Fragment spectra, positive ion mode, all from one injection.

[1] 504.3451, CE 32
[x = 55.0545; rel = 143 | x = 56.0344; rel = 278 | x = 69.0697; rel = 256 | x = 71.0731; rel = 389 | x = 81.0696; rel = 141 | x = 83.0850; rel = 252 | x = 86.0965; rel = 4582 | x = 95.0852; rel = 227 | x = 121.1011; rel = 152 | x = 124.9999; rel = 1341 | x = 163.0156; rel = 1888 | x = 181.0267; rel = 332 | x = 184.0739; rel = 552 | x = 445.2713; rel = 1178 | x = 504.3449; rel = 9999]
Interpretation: Best ion formula, uncertain: C26H51NO6P+. Class: Glycerophospholipids. Estimated probability 0.84. RT 18.6 min.
Annotated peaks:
- 69.0697 C5H9+
- 83.0850 C6H11+
- 86.0965 C5H12N+
- 95.0852 C7H11+
- 124.9999 C2H6O4P+
- 163.0156 C5H8O4P+
- 181.0267 C5H10O5P+
- 184.0739 C5H15NO4P+
- 445.2713 C23H42O6P+ (C3H9N lost)
- 504.3449 precursor

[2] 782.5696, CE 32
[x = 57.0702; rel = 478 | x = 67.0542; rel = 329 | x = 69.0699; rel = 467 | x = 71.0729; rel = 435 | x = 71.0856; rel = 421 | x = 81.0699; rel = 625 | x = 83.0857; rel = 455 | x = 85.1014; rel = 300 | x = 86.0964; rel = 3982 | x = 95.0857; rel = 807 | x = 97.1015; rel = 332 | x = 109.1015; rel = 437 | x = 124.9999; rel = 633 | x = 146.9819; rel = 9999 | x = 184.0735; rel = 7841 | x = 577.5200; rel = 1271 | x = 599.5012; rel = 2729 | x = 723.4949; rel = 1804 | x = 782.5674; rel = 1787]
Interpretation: Ion C42H82NNaO8P+, likely [M+Na]+ of C42H82NO8P; structure open. Class: Glycerophospholipids. Estimated probability 0.73. RT 18.5 min.
Annotated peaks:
- 57.0702 C4H9+
- 69.0699 C5H9+
- 71.0856 C5H11+
- 81.0699 C6H9+
- 83.0857 C6H11+
- 86.0964 C5H12N+
- 95.0857 C7H11+
- 109.1015 C8H13+
- 146.9819 C2H5NaO4P+
- 577.5200 C37H69O4+
- 599.5012 C37H68NaO4+
- 723.4949 C39H73NaO8P+ (C3H9N lost)
- 782.5674 precursor

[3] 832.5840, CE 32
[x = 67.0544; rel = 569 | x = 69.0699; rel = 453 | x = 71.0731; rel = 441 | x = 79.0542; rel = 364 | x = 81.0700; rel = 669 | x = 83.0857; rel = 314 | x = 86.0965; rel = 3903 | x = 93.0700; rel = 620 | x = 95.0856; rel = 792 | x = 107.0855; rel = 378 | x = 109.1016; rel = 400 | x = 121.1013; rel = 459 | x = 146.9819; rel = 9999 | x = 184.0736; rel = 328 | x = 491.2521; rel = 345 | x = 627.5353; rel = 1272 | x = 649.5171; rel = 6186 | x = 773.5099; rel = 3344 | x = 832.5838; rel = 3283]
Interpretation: Ion C46H84NNaO8P+, likely [M+Na]+ of C46H84NO8P; structure open. Class: Glycerophospholipids. Estimated probability 0.83. RT 18.5 min.
Annotated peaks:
- 67.0544 C5H7+
- 69.0699 C5H9+
- 81.0700 C6H9+
- 86.0965 C5H12N+
- 93.0700 C7H9+
- 95.0856 C7H11+
- 109.1016 C8H13+
- 121.1013 C9H13+
- 146.9819 C2H5NaO4P+
- 627.5353 C41H71O4+
- 773.5099 C43H75NaO8P+ (C3H9N lost)
- 832.5838 precursor

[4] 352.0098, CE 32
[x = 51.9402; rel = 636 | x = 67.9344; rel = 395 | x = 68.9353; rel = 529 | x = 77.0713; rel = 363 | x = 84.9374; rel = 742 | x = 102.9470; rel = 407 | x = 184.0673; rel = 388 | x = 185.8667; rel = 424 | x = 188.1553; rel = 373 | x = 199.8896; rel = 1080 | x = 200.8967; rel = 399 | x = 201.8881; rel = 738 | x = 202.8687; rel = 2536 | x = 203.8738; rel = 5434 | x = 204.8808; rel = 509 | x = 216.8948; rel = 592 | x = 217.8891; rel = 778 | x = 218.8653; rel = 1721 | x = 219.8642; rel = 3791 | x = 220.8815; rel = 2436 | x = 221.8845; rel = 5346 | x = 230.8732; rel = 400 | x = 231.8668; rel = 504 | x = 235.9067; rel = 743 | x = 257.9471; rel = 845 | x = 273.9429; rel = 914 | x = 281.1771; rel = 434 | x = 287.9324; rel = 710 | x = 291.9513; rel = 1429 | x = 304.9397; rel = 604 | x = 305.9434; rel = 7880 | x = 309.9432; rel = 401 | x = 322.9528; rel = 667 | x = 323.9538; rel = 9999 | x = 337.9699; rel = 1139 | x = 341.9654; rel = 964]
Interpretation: Likely inorganic or metal-containing ion. Estimated probability 0.80. The spectrum may be mixed. RT 18.6 min.

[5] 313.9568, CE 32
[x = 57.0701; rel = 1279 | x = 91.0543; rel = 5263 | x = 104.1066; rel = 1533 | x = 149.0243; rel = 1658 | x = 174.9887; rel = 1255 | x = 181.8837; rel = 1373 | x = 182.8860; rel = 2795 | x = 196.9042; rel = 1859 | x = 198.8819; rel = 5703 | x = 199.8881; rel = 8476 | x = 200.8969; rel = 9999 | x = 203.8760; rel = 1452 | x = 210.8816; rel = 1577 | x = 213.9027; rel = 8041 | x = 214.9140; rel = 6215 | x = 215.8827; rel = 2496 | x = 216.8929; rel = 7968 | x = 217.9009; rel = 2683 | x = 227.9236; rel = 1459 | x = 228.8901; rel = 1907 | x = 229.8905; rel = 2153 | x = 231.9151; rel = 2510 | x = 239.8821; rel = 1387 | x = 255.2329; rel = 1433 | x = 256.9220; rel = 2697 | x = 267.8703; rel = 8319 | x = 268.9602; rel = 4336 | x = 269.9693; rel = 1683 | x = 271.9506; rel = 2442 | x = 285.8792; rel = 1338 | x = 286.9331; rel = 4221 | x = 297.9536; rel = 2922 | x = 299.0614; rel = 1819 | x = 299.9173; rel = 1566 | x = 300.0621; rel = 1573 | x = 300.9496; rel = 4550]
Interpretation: Likely inorganic or metal-containing ion. Estimated probability 0.80. RT 18.6 min.

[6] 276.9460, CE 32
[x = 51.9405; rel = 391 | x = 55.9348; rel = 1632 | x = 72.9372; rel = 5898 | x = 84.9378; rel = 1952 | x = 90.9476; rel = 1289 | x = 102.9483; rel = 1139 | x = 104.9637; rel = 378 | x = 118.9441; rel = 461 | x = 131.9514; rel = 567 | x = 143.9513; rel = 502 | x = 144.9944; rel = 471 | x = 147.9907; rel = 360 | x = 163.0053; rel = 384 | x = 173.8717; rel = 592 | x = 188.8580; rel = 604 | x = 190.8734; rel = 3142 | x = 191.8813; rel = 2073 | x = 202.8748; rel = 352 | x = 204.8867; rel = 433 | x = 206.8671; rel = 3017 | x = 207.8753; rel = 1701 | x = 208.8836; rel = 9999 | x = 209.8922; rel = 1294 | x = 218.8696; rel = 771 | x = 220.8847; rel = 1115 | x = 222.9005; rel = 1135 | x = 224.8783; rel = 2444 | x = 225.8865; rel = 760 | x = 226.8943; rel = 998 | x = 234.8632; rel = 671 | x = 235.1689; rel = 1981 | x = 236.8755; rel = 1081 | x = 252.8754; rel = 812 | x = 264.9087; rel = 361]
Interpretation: Likely inorganic or metal-containing ion. Estimated probability 0.80. RT 18.5 min.

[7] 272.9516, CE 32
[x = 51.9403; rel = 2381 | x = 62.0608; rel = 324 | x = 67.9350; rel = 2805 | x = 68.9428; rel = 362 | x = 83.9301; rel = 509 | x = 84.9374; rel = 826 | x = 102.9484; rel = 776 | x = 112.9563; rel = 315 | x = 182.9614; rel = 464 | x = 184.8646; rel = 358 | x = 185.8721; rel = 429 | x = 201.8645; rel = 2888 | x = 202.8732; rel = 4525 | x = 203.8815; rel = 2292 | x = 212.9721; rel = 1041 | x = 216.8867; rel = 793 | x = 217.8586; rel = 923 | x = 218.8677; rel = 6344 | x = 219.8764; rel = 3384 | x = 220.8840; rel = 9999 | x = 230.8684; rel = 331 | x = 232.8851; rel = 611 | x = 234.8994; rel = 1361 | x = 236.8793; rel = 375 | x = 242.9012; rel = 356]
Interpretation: Likely inorganic or metal-containing ion. Estimated probability 0.80. The spectrum may be mixed. RT 18.5 min.

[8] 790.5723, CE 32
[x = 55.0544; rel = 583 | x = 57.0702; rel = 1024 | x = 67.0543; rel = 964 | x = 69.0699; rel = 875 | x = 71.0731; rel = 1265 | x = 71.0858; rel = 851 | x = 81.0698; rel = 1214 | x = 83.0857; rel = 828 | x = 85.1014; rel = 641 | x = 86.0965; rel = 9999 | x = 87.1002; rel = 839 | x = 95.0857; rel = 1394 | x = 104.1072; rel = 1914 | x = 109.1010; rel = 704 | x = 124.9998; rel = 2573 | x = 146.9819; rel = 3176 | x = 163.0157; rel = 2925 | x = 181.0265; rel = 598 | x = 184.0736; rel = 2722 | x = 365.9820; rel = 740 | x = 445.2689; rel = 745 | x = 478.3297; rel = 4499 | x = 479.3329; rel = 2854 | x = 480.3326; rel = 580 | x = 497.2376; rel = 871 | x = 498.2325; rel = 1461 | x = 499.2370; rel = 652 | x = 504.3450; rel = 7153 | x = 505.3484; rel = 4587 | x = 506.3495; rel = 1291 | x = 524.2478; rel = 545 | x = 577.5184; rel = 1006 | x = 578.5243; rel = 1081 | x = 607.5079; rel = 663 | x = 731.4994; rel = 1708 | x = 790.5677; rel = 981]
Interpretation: Ion C44H82NNaO7P+, likely [M+Na]+ of C44H82NO7P; structure open. Class: Glycerophospholipids. A better scan would help confirm this. Estimated probability 0.72. The spectrum may be mixed. RT 18.6 min.
Annotated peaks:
- 55.0544 C4H7+
- 57.0702 C4H9+
- 67.0543 C5H7+
- 69.0699 C5H9+
- 71.0858 C5H11+
- 81.0698 C6H9+
- 83.0857 C6H11+
- 85.1014 C6H13+
- 86.0965 C5H12N+
- 95.0857 C7H11+
- 104.1072 C5H14NO+
- 109.1010 C8H13+
- 146.9819 C2H5NaO4P+
- 445.2689 C21H43NaO6P+
- 478.3297 C24H49NO6P+
- 504.3450 C26H51NO6P+
- 731.4994 C41H73NaO7P+ (C3H9N lost)
- 790.5677 precursor

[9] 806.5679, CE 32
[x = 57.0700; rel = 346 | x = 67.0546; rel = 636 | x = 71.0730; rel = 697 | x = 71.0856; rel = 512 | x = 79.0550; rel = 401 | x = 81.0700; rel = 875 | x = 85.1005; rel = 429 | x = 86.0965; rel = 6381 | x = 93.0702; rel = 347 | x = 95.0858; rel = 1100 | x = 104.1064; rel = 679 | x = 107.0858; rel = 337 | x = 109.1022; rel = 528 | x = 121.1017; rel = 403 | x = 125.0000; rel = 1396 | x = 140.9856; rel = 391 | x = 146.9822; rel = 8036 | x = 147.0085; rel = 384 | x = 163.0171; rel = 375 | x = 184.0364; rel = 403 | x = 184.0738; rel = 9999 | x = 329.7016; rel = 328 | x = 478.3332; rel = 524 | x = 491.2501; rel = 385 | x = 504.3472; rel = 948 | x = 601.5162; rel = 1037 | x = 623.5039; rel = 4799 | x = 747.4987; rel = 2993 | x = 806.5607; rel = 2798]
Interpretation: Best ion formula, uncertain: C44H82NNaO8P+. Class: Glycerophospholipids. A better scan would help confirm this. Estimated probability 0.86. RT 18.6 min.
Annotated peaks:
- 67.0546 C5H7+
- 71.0856 C5H11+
- 79.0550 C6H7+
- 81.0700 C6H9+
- 85.1005 C6H13+
- 86.0965 C5H12N+
- 95.0858 C7H11+
- 104.1064 C5H14NO+
- 109.1022 C8H13+
- 121.1017 C9H13+
- 146.9822 C2H5NaO4P+
- 504.3472 C26H51NO6P+
- 601.5162 C37H70NaO4+
- 623.5039 C41H67O4+
- 806.5607 precursor

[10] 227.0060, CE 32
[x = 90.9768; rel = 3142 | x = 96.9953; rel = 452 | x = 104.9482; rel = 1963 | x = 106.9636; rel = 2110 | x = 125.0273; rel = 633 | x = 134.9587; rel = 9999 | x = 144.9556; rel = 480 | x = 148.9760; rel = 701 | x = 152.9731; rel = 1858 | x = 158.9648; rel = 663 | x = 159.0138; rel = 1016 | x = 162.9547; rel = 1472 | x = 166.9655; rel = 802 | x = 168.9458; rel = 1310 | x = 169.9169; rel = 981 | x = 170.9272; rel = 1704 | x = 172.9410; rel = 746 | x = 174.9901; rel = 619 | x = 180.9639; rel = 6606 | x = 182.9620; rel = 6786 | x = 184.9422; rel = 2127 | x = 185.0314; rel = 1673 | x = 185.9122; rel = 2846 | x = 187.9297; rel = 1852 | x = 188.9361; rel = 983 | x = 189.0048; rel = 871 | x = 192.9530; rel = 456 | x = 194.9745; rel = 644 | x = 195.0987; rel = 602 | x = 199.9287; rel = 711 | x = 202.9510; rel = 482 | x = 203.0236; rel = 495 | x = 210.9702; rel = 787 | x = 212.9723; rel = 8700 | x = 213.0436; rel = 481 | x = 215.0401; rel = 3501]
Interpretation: Likely inorganic or metal-containing ion. Estimated probability 0.80. The spectrum may be mixed. RT 18.6 min.

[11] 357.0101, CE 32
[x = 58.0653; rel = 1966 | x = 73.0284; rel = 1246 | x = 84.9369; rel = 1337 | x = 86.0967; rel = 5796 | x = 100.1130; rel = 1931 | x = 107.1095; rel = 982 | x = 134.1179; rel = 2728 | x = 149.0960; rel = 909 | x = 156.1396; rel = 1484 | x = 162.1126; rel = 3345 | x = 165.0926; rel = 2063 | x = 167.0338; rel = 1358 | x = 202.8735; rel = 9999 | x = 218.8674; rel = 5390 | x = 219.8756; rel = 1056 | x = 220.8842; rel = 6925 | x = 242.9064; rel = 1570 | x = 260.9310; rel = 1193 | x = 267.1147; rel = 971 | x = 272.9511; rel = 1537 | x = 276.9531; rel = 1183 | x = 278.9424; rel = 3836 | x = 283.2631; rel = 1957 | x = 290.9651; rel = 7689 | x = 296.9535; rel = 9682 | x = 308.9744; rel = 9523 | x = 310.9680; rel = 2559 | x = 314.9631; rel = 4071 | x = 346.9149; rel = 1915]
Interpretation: Likely inorganic or metal-containing ion. Estimated probability 0.80. RT 18.6 min.

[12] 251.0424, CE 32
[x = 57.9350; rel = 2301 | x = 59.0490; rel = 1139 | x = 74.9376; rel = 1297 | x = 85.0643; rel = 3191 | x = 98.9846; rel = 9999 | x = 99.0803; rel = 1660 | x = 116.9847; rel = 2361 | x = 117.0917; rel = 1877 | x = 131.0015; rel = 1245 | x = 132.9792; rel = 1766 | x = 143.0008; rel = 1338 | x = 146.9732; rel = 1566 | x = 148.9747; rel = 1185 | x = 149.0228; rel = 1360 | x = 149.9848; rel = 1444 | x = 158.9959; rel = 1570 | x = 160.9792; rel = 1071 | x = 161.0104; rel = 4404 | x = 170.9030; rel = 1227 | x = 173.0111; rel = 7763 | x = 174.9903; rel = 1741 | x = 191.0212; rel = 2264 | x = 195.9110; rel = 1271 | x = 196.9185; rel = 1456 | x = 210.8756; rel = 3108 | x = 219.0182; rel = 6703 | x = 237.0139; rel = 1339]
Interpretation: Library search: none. No confident formula. Mass differences fit C2H4O2 to 191.0212. Low-mass fragments fit 99.0803 C6H11O+, 59.0490 C3H7O+. RT 18.6 min.

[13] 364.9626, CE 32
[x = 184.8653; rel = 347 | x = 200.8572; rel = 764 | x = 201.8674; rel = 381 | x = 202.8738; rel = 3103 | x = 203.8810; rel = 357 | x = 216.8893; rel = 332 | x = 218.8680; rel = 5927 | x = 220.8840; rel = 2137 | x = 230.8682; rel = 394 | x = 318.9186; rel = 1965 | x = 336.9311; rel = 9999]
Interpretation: Likely inorganic or metal-containing ion. Estimated probability 0.80. RT 18.6 min.

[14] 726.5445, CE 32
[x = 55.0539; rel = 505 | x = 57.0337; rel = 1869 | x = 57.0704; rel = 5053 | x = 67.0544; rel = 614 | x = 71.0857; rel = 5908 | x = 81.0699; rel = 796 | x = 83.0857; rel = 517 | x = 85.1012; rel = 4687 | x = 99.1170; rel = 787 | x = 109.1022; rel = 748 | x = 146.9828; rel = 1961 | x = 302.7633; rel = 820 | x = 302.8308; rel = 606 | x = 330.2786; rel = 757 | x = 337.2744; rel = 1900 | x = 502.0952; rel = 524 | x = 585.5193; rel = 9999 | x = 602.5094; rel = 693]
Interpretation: The ion is C41H77NO7P+. Class: Glycerophospholipids. Estimated probability 0.98. RT 18.6 min.
Annotated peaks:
- 55.0539 C4H7+
- 57.0337 C3H5O+
- 57.0704 C4H9+
- 67.0544 C5H7+
- 71.0857 C5H11+
- 81.0699 C6H9+
- 83.0857 C6H11+
- 85.1012 C6H13+
- 99.1170 C7H15+
- 109.1022 C8H13+
- 330.2786 C22H36NO+
- 337.2744 C21H37O3+

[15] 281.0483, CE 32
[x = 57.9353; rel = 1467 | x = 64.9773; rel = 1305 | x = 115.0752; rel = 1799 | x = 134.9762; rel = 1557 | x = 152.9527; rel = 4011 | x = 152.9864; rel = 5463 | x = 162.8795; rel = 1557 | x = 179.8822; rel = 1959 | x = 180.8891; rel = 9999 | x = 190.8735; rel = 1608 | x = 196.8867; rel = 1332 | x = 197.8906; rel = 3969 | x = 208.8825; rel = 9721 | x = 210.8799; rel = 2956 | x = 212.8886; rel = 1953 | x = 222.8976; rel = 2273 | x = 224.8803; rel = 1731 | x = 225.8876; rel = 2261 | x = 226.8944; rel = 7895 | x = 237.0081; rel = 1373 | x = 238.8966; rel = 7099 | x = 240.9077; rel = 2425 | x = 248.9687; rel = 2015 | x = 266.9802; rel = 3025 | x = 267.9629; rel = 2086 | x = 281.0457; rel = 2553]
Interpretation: Likely inorganic or metal-containing ion. Estimated probability 0.80. RT 18.5 min.

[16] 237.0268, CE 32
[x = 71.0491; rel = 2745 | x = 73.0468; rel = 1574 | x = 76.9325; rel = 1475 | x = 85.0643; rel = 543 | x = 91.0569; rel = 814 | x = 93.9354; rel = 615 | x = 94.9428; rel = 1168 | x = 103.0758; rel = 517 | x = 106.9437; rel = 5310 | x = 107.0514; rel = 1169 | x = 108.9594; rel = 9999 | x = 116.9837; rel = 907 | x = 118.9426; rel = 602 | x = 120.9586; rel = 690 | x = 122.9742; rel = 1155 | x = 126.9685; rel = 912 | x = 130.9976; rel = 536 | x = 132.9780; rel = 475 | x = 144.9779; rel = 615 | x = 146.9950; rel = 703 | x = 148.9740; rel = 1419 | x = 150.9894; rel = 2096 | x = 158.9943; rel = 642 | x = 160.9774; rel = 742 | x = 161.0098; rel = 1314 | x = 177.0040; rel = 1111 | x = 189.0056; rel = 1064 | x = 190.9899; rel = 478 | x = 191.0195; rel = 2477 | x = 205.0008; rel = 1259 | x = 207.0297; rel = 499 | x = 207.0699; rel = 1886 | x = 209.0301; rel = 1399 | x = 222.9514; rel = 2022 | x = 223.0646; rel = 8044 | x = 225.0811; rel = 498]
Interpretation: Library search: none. No confident formula. Low-mass fragments fit 71.0491 C4H7O+. The spectrum may be mixed. RT 18.6 min.

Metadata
Source: Homo sapiens
Instrument: Thermo Q Exactive HF-X Orbitrap
Study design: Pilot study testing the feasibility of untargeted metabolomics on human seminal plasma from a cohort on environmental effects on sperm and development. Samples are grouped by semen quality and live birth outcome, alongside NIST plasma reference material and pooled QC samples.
Run details: material: NIST SRM 1950 blood plasma; run type: standard; chromatography: Reversed phase; Acquity UPLC HSS T3 C18 (100 x 2.1mm, 1.8um)
Data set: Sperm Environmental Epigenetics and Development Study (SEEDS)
